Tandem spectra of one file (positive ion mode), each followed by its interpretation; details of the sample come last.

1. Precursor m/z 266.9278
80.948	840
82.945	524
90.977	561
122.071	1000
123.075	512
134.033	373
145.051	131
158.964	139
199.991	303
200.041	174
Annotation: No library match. No confident formula. Retention time: 14 s.

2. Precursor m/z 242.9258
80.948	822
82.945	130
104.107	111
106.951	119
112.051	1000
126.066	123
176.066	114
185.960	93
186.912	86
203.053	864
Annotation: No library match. No confident formula. Retention time: 15 s.

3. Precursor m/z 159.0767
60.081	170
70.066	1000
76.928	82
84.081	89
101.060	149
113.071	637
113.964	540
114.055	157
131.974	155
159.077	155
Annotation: Fragment formulas: 113.071 C5H9N2O+, 70.066 C4H8N+. C6H11N2O3+; most likely C6H10N2O3 as [M+H]+. No structure assigned. Estimated probability 0.83. Retention time: 18 s.

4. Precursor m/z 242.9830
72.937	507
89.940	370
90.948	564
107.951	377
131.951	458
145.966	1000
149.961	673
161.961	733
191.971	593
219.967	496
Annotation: Likely inorganic or metal-containing ion. Estimated probability 0.80. Retention time: 23 s.

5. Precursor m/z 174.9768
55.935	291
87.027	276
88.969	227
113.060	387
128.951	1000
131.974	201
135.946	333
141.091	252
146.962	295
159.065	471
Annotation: Likely inorganic or metal-containing ion. A better scan would help confirm this. Estimated probability 0.78. Retention time: 38 s.

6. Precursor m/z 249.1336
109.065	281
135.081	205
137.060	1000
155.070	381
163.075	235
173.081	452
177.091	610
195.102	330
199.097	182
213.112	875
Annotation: C11H21O6+; most likely C11H20O6 as [M+H]+. No structure assigned. Estimated probability 0.88. Retention time: 121 s.

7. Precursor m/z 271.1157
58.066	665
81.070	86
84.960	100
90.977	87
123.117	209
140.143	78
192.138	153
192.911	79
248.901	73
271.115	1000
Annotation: The ion is C11H20NaO6+. This ion alone may not settle the call. Retention time: 123 s.

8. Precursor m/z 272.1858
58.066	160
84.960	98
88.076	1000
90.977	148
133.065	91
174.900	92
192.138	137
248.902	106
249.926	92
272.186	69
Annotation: C14H26NO4+; most likely C14H25NO4 as [M+H]+. No structure assigned. A better scan would help confirm this. Estimated probability 0.92. Retention time: 126 s.
Ranked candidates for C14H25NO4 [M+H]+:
0.31 CC1(C)CC(OC(=O)CCCC(=O)O)CC(C)(C)N1
0.23 COC(=O)CCC(=O)OC1CC(C)(C)NC(C)(C)C1
0.04 CC(CC(=O)OC1CC(C)(C)NC(C)(C)C1)C(=O)O
0.42 other

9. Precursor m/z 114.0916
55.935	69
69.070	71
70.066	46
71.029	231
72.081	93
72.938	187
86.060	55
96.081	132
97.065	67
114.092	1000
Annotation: The ion is C6H12NO+. A better scan would help confirm this. Retention time: 132 s.

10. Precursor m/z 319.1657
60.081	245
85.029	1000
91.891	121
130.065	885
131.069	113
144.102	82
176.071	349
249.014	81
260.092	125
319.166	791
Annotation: Main product ions: 260.092 C14H14NO4+, 176.071 C10H10NO2+, 144.102 C7H14NO2+, 130.065 C9H8N+, 85.029 C4H5O2+, 60.081 C3H10N+. [M+H]+ of C17H22N2O4; best candidate, uncertain: C[N+](C)(C)CC(CC(=O)[O-])OC(=O)Cc1c[nH]c2ccccc12. Class: Indoles and derivatives. Estimated probability 0.61. Retention time: 146 s.
Ranked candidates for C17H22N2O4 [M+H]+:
0.61 C[N+](C)(C)CC(CC(=O)[O-])OC(=O)Cc1c[nH]c2ccccc12
0.39 other

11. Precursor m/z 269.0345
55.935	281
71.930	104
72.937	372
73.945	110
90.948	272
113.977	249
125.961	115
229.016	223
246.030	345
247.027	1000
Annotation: Likely inorganic or metal-containing ion. Estimated probability 0.65. Retention time: 152 s.

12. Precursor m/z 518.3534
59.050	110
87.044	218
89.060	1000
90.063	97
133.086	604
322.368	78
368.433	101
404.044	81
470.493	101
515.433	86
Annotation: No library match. No confident formula. Fragments with one fitting formula: 133.086 C6H13O3+, 89.060 C4H9O2+, 87.044 C4H7O2+. Retention time: 174 s.

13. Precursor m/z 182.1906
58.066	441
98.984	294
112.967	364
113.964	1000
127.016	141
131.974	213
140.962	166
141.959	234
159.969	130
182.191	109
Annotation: Tentative composition C12H24N+. Some main peaks are unassigned, so the spectrum may be mixed. Retention time: 178 s.

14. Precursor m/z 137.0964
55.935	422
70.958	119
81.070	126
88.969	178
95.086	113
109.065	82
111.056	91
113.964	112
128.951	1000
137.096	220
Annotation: Tentative composition C9H13O+. Some main peaks are unassigned, so the spectrum may be mixed. Retention time: 188 s.

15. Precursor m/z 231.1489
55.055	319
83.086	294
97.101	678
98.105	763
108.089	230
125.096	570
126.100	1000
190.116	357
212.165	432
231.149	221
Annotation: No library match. No confident formula. Fragments with one fitting formula: 125.096 C8H13O+, 97.101 C7H13+, 83.086 C6H11+, 55.055 C4H7+. Retention time: 193 s.

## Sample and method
Organism or sample type: Mus musculus
MS platform: Q Exactive
Material: serum
Method: C18 positive mode DDA Q Exactive
Study: Maternal Infant Mouse Antibiotics
Accession: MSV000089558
